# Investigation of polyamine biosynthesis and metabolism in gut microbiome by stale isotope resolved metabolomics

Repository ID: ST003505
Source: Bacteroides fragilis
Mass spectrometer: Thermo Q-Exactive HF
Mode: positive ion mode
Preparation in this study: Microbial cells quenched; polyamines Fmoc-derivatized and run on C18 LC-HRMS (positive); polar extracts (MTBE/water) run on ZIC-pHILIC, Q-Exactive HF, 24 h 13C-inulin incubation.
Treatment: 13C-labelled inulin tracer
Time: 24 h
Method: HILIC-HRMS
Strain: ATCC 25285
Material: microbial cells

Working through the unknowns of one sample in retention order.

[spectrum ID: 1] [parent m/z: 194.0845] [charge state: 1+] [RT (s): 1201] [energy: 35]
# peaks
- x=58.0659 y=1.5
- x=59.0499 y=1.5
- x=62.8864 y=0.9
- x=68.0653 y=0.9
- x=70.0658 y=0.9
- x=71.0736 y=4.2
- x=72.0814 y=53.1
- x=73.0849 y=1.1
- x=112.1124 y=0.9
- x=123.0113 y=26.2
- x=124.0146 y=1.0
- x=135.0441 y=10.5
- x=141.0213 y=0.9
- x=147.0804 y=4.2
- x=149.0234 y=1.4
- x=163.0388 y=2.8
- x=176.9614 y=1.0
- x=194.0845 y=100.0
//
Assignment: Main product ions: 123.0113 C3H7O3S+, 72.0814 C4H10N+. [M+H-H2O]+ of C7H17NO4S; a weak lead is 3-[2-hydroxypropyl(methyl)amino]propane-1-sulfonic acid, CC(O)CN(C)CCCS(=O)(=O)O or something close to it.
Ranked candidates for C7H17NO4S [M+H-H2O]+: 3-[2-hydroxypropyl(methyl)amino]propane-1-sulfonic acid, CC(O)CN(C)CCCS(=O)(=O)O: 27% | C[N+](C)(CCO)CCCS(=O)(=O)[O-]: 3% | none of these: 70%

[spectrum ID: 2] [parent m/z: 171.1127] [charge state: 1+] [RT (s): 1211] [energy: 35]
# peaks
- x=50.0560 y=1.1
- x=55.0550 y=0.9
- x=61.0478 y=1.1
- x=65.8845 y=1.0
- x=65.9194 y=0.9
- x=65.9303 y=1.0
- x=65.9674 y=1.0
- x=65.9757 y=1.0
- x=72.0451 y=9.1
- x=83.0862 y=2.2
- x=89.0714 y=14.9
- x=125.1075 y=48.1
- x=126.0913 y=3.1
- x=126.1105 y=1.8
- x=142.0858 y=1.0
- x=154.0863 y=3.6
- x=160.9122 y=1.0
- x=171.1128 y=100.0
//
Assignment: Losses from the precursor: CH2O2 to 125.1075. Peaks explained: 154.0863 C8H12NO2+, 125.1075 C7H13N2+, 89.0714 C3H9N2O+, 72.0451 C3H6NO+. C8H15N2O2+; most likely C8H14N2O2 as [M+H]+. No structure assigned. Likely class: Carboxylic acids and derivatives.

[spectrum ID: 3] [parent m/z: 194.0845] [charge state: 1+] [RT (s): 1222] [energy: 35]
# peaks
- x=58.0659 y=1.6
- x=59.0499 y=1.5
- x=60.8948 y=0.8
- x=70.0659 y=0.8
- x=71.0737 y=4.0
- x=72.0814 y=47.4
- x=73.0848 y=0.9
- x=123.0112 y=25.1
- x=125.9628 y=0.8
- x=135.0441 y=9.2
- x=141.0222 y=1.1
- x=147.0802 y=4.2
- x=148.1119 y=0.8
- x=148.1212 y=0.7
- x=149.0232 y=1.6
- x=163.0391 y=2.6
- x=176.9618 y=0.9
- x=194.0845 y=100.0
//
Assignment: Fragments: 123.0112 C3H7O3S+, 72.0814 C4H10N+. [M+H-H2O]+ of C7H17NO4S; a weak lead is 3-[2-hydroxypropyl(methyl)amino]propane-1-sulfonic acid, CC(O)CN(C)CCCS(=O)(=O)O or something close to it.
Ranked candidates for C7H17NO4S [M+H-H2O]+: 3-[2-hydroxypropyl(methyl)amino]propane-1-sulfonic acid, CC(O)CN(C)CCCS(=O)(=O)O: 27% | C[N+](C)(CCO)CCCS(=O)(=O)[O-]: 3% | none of these: 70%

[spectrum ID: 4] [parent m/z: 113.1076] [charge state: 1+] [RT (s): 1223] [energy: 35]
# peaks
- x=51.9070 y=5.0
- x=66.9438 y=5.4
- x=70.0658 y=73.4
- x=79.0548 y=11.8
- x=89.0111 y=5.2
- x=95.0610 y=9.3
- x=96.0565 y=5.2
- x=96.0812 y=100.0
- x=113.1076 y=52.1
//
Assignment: Losses from the precursor: NH3 to 96.0812. Fragments: 96.0812 C6H10N+, 70.0658 C4H8N+. C6H13N2+; most likely C6H12N2 as [M+H]+. No structure assigned.

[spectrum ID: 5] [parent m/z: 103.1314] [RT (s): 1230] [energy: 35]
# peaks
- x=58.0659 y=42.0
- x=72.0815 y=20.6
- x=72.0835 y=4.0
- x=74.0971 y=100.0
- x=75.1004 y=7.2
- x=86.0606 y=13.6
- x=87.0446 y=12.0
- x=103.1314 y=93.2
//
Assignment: Tentatively Triethylamine, CCN(CC)CC (C6H15N, [M+H]+). Likely class: Organonitrogen compounds. What was isolated is the M+1 isotope of that ion.

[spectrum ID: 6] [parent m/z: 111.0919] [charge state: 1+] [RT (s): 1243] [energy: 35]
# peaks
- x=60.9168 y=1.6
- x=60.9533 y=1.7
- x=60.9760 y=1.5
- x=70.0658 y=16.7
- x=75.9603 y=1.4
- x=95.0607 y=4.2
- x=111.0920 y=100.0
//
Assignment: Peaks explained: 95.0607 C5H7N2+, 70.0658 C4H8N+. Ion formula probably C6H11N2+.

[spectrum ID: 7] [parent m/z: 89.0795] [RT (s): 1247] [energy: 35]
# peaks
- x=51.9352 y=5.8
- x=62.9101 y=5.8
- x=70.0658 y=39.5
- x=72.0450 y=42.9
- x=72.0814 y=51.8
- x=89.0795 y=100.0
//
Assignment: Formula: undetermined. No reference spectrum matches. The spectrum may be mixed.

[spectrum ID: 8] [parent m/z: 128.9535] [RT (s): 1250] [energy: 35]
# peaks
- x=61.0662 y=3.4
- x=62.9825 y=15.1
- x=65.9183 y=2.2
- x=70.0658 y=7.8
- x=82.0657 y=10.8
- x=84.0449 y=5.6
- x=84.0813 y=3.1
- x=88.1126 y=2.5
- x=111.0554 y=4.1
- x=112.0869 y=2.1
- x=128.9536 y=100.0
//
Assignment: Formula: undetermined. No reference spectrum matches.

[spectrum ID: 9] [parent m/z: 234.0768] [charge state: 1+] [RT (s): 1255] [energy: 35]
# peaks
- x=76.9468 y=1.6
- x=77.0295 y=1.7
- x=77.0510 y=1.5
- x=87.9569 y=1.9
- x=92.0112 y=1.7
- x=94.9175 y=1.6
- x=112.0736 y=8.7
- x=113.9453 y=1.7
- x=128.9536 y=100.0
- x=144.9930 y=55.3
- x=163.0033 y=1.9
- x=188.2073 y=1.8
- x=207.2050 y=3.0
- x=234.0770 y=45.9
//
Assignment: Assigned ions: 144.9930 C3H6NaO3S+, 112.0736 C4H11NNaO+. Ion formula probably C7H17NNaO4S+.
